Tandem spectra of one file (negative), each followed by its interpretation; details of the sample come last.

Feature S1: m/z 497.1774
59.0137 19 C2H3O2-
71.0139 14 C3H3O2-
80.0505 11 C5H6N-
87.0087 9 C3H3O3-
89.0243 9 C3H5O3-
94.0663 8 C6H8N-
120.0455 16 C7H6NO-
122.0612 34 C7H8NO-
124.0768 50 C7H10NO-
136.0403 15 C7H6NO2-
148.0404 86 C8H6NO2-
150.0559 36 C8H8NO2-
166.0506 14 C8H8NO3-
168.0665 8 C8H10NO3-
212.0954 10 C13H12N2O-•
215.1181 11
227.1191 27 C14H15N2O-
230.1050 8
231.1136 26 C13H15N2O2-
240.0900 17 C14H12N2O2-•
241.0976 9
243.1137 19 C14H15N2O2-
255.1135 33 C15H15N2O2-
272.1164 14 C15H16N2O3-•
273.1243 67 C15H17N2O3-
275.1042 17 C14H15N2O4-
291.1354 9 C15H19N2O4-
299.1042 16 C16H15N2O4-
316.1063 21 C16H16N2O5-•
317.1140 100 C16H17N2O5-
334.1159 12 C13H20NO9-
335.1246 26 C16H19N2O6-
437.1561 36 C20H25N2O9- loss of C2H4O2
479.1665 92 C22H27N2O10- loss of H2O
480.1687 10
497.1782 23 C22H29N2O11- (precursor)
Assignment: Tentative composition C22H29N2O11-. (p = 0.81). CE 27.5.

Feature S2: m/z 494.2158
61.9882 6
78.9590 46 O3P-
96.9695 5 H2O4P-
152.9957 100 C3H6O5P-
171.0064 5 C3H8O6P-
431.2198 29
432.2226 2
Assignment: Likely formula C21H38NO10P ([M-H]-, ion C21H37NO10P-). Likely class: Glycerophospholipids. (p = 0.83). CE 27.5.

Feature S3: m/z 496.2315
61.9883 6
78.9590 45 O3P-
96.9696 6 H2O4P-
152.9958 100 C3H6O5P-
171.0063 4 C3H8O6P-
433.2357 29
434.2369 2
Assignment: Likely formula C21H40NO10P ([M-H]-, ion C21H39NO10P-). (p = 0.76). CE 27.5.

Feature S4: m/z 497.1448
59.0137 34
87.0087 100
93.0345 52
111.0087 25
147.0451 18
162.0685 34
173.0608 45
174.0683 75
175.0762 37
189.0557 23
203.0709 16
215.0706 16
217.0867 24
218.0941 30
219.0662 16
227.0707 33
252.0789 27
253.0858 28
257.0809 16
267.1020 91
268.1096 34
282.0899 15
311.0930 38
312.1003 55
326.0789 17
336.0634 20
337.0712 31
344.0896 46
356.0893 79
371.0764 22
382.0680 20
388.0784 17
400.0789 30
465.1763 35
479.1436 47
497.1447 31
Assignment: Small ions: 111.0087 C5H3O3-, 93.0345 C6H5O-, 87.0087 C3H3O3-, 59.0137 C2H3O2-. Commonly read as 93.0345 (phenolate), though other structures fit. Formula: undetermined. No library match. CE 27.5.

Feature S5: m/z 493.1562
81.0345 4
83.0138 2
125.0244 100 C6H5O3-
126.0277 2
Assignment: Tentative composition C20H29O14-. (p = 0.80). CE 27.5.

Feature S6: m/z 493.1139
59.0136 2
146.0375 5
163.0037 4
190.9986 16
197.0605 2
225.0555 2
241.0498 2
253.0507 6 C15H9O4-
254.0583 6
269.0437 3
281.0464 3
283.0250 7
297.0403 40 C16H9O6-
298.0479 73 C16H10O6-•
299.0530 4
330.0382 2
419.0760 3
434.1000 14 C24H18O8-•
449.1238 100 C25H21O8- loss of CO2
450.1270 9
493.1135 4 C26H21O10- (precursor)
Assignment: Tentative composition C26H21O10-. (p = 0.71). CE 27.5.

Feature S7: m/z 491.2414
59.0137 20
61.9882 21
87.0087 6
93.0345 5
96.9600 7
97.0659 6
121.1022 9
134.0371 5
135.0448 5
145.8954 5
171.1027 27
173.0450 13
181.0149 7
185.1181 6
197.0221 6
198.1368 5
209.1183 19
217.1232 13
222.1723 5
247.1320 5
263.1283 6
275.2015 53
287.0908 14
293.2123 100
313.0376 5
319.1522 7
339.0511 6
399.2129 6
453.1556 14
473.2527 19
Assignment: Small ions: 121.1022 C9H13-, 97.0659 C6H9O-, 93.0345 C6H5O-, 87.0087 C3H3O3-, 59.0137 C2H3O2-. Formula: undetermined. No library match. CE 27.5.

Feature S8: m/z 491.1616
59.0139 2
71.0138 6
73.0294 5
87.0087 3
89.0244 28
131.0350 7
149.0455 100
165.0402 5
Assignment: Small ions: 89.0244 C3H5O3-, 71.0138 C3H3O2-. Commonly read as 89.0244 (lactate), though other structures fit. Formula: undetermined. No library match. CE 27.5.

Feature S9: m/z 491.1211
59.0137 26 C2H3O2-
65.0031 3
71.0138 2
87.0088 3
136.9880 20
199.0399 3
215.0347 4 C12H7O4-
226.0271 2
227.0350 4
230.0582 2
243.0300 4
255.0291 4
270.0167 24
270.0524 5
271.0241 9
285.0400 14 C15H9O6-
286.0475 4
298.0116 29
299.0190 10
313.0351 86 C16H9O7-
314.0425 50
315.0481 4
329.0663 100 C17H13O7-
330.0697 6
371.0768 3
476.0953 13 C22H20O12-•
491.1192 54 C23H23O12- (precursor)
Assignment: Tentatively Betuletrin, COc1cc2oc(-c3ccc(O)cc3)c(OC3OC(CO)C(O)C(O)C3O)c(=O)c2c(O)c1OC or a related isomer (C23H24O12, [M-H]-). Likely class: Flavonoids. (p = 0.51). CE 27.5.

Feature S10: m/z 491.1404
59.0138 7 C2H3O2-
71.0138 4
81.0346 7 C5H5O-
83.0138 3
85.0295 3
87.0087 5 C3H3O3-
95.0502 8 C6H7O-
96.9600 3
97.0294 2
99.0452 3
101.0243 2
123.0452 13 C7H7O2-
125.0244 19 C6H5O3-
137.0244 3
137.0608 12 C8H9O2-
139.0397 2
147.0453 4
165.0554 4 C9H9O3-
167.0349 53 C8H7O4-
168.0383 2
179.0348 8 C9H7O4-
181.0506 3
191.0350 3
193.0502 3
197.0454 5 C9H9O5-
209.0454 100 C10H9O5-
210.0490 4
221.0453 5 C11H9O5-
233.0448 3
239.0559 27 C11H11O6-
251.0559 2
371.0981 57 C16H19O10-
372.1008 4
401.1086 22 C17H21O11- loss of C3H6O3
473.1306 4
491.1397 9 C20H27O14- (precursor)
Assignment: Tentatively CC(=O)c1c(OC2OC(CO)C(O)C(O)C2O)cc(O)c(C2OC(CO)C(O)C(O)C2O)c1O or a related isomer (C20H28O14, [M-H]-). (p = 0.51). CE 27.5.
Chance of each structure for C20H28O14 [M-H]-: CC(=O)c1c(OC2OC(CO)C(O)C(O)C2O)cc(O)c(C2OC(CO)C(O)C(O)C2O)c1O: 0.15 | CC(=O)c1c(O)cc(OC2OC(CO)C(O)C(O)C2O)c(C2OC(CO)C(O)C(O)C2O)c1O (in silico): 0.03 | none of these: 0.82

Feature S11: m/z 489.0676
59.0138 32 C2H3O2-
61.9883 18
71.0137 10 C3H3O2-
87.0088 52 C3H3O3-
101.0247 8 C4H5O3-
123.0455 14 C7H7O2-
223.0767 17 C15H11O2-
225.0566 7 C14H9O3-
241.0869 7 C15H13O3-
251.0714 25 C16H11O3-
253.0500 15
254.0585 39 C15H10O4-•
255.0509 12 C11H11O7-
255.0685 6
265.0511 6 C16H9O4-
267.0669 9 C16H11O4-
269.0818 100 C16H13O4-
270.0851 7
277.0864 6
279.0655 9
295.0605 7
295.0974 13 C18H15O4-
303.0656 7
311.0924 13 C18H15O5-
339.0868 19 C19H15O6-
341.0659 12
347.0568 9 C20H11O6-
365.0659 17
383.0766 7 C20H15O8-
385.0557 13
401.0868 32
409.0559 15 C21H13O9- loss of CH4O4
427.0668 15 C21H15O10- loss of CH2O3
445.0768 55 C21H17O11- loss of CO2
471.0561 38 C22H15O12- loss of H2O
489.0656 17 C22H17O13- (precursor)
Assignment: Tentative composition C22H17O13-. (p = 0.85). CE 27.5.

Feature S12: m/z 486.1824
59.0138 38 C2H3O2-
71.0138 30 C3H3O2-
85.0293 3
87.0087 2
89.0244 39 C3H5O3-
101.0244 16 C4H5O3-
113.0245 11 C5H5O3-
119.0350 13 C4H7O4-
143.0348 3
144.0301 2
144.0666 33 C6H10NO3-
161.0452 4 C6H9O5-
179.0559 20 C6H11O6-
341.1085 100 C12H21O11-
342.1115 5
Assignment: Tentative composition C18H32NO14-. (p = 0.51). CE 27.5.

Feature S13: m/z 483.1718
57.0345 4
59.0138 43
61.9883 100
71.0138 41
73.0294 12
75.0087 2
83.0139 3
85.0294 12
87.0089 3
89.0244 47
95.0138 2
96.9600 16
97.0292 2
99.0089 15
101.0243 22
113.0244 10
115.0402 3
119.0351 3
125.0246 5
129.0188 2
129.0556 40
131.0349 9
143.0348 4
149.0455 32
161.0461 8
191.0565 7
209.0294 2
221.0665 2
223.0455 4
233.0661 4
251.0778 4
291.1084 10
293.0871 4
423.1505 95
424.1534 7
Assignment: Precursor loses C2H4O2 to 423.1505. Small ions: 161.0461 C6H9O5-, 129.0556 C6H9O3-, 113.0244 C5H5O3-, 101.0243 C4H5O3-, 99.0089 C4H3O3-, 89.0244 C3H5O3-, 85.0294 C4H5O2-, 73.0294 C3H5O2-, 71.0138 C3H3O2-, 59.0138 C2H3O2-. Commonly read as 89.0244 (lactate), though other structures fit. Tentative formulas, best first: C22H32N2O6PS- (97% of fragment height). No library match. CE 27.5.

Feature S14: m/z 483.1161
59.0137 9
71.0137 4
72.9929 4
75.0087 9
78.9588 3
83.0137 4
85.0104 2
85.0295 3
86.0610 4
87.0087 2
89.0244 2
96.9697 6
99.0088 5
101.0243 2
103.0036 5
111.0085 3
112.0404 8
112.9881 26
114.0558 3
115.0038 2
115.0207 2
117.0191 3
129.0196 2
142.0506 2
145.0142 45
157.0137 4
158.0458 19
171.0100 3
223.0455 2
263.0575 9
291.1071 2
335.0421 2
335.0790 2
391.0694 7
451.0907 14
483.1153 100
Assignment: Precursor loses CH4O to 451.0907. Small ions: 114.0558 C5H8NO2-, 112.0404 C5H6NO2-, 111.0085 C5H3O3-, 103.0036 C3H3O4-, 99.0088 C4H3O3-, 87.0087 C3H3O3-, 86.0610 C4H8NO-, 85.0295 C4H5O2-, 83.0137 C4H3O2-, 75.0087 C2H3O3-, 72.9929 C2HO3-, 71.0137 C3H3O2-, 59.0137 C2H3O2-. Formula: undetermined. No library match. CE 27.5.

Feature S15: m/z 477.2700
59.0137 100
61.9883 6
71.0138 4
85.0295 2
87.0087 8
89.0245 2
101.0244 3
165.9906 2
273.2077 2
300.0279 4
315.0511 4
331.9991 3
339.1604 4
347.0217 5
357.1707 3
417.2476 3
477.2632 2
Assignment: Small ions: 87.0087 C3H3O3-, 59.0137 C2H3O2-. Formula: undetermined. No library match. CE 27.5.

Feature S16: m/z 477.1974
59.0138 27 C2H3O2-
60.9930 13 CHO3-
61.9882 4
71.0138 9 C3H3O2-
73.0294 3
85.0295 6 C4H5O2-
87.0088 28 C3H3O3-
88.9880 100 C2HO4-
89.0244 29 C3H5O3-
93.0345 7 C6H5O-
96.9601 3
101.0242 4
113.0243 4 C5H5O3-
121.0297 12 C7H5O2-
122.0373 5
123.0450 4
130.9987 5 C4H3O5-
135.0449 3
137.0244 4
139.0764 3
147.0450 8 C9H7O2-
149.0245 15 C8H5O3-
149.0602 4
163.0397 7 C9H7O3-
164.0478 22 C9H8O3-•
165.0548 5
173.0451 3
179.0711 23 C10H11O3-
191.0351 5 C10H7O4-
191.0562 3
213.1244 3
279.1230 3
371.1122 3
373.0916 5
433.1140 37
477.1976 13 C21H33O12- (precursor)
Assignment: Tentative composition C21H33O12-. (p = 0.61). CE 27.5.
